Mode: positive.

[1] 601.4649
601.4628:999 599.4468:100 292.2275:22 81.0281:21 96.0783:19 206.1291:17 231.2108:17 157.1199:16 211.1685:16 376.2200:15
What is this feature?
Tentative composition C32H66NaO8+. This ion alone may not settle the call. RT 8.6 min.

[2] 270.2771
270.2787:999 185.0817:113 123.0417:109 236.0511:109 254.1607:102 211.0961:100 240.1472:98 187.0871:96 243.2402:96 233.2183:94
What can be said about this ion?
Tentative composition C17H36NO+. A better scan would help confirm this. RT 8.6 min.

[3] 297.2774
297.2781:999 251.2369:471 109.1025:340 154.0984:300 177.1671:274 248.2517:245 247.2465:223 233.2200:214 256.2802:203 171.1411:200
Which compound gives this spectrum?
Tentative composition C19H37O2+. RT 8.6 min.

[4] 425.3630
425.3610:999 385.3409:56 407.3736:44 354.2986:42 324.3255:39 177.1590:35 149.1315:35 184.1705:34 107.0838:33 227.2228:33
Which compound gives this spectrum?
Tentative composition C26H49O4+. A better scan would help confirm this. RT 8.6 min.

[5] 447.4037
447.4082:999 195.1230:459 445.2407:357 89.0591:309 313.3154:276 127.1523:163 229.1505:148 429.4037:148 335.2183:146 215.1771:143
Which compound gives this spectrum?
By mass alone: 89.0591 C4H9O2+. Often a marker: 89.0591 (polyethylene glycol unit); isomers are possible. RT 8.6 min.

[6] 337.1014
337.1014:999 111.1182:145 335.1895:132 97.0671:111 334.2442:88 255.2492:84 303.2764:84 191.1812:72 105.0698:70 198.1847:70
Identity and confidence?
Tentative composition C18H18NaO5+. A better scan would help confirm this. RT 8.6 min.

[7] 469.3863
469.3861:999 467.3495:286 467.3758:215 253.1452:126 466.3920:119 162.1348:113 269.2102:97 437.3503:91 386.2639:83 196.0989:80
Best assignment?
Tentative composition C26H54NaO5+. This ion alone may not settle the call. RT 8.7 min.

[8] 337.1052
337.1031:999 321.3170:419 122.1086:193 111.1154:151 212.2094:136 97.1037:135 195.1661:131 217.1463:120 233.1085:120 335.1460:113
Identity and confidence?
Tentative composition C18H18NaO5+. A better scan would help confirm this. RT 8.7 min.

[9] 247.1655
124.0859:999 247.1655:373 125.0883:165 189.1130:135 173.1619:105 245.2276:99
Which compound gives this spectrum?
Ion formula C12H19N6+; adduct and structure open. A better scan would help confirm this. Confidence 0.95. RT 8.7 min.
Annotated peaks: 124.0859: C6H10N3+; 189.1130: C10H13N4+ loss of C2H6N2; 247.1655: C12H19N6+ precursor

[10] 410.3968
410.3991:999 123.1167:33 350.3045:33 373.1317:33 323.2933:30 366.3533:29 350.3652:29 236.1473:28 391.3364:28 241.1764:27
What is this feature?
Tentative composition C26H52NO2+. A better scan would help confirm this. RT 8.7 min.

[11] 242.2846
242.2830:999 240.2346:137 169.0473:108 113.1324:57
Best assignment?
Tentative composition C16H36N+. RT 8.7 min.

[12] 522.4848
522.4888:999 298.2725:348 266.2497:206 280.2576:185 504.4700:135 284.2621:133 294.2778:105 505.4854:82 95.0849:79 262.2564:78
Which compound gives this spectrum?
Probably Cer 33:2;O2, C33H63NO3, as [M+H]+. RT 8.8 min.

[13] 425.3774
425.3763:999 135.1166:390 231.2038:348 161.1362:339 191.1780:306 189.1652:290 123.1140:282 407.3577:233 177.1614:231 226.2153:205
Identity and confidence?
Tentative composition C30H49O+. RT 8.8 min.

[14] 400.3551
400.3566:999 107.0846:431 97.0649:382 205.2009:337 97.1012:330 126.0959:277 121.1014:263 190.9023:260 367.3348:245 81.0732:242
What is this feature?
Tentative composition C27H46NO+. A better scan would help confirm this. Much of the strong signal is not assigned to this ion. RT 8.8 min.

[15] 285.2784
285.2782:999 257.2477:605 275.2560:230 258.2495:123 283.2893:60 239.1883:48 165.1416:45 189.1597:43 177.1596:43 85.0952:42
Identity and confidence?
ethyl hexadecanoate, CCCCCCCCCCCCCCCC(=O)OCC or a close isomer (C18H36O2, [M+H]+). Likely class: Fatty Acyls. A better scan would help confirm this. Confidence 0.93. RT 8.8 min.
Annotated peaks: 257.2477: C16H33O2+ loss of C2H4; 285.2782: C18H37O2+ precursor
Ranked candidates for C18H36O2 [M+H]+: 39% ethyl hexadecanoate, CCCCCCCCCCCCCCCC(=O)OCC; 61% none of these

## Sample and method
Organism: Homo sapiens
Mass spectrometer: maXis
Preparation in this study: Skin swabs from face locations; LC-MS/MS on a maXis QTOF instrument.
This injection: time: day 14, 88 hours after use; treatment: Colgate facial cleanser; material: facial skin swab
Title: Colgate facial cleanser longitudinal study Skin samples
Keywords: Facial cleanser, skin, temporal
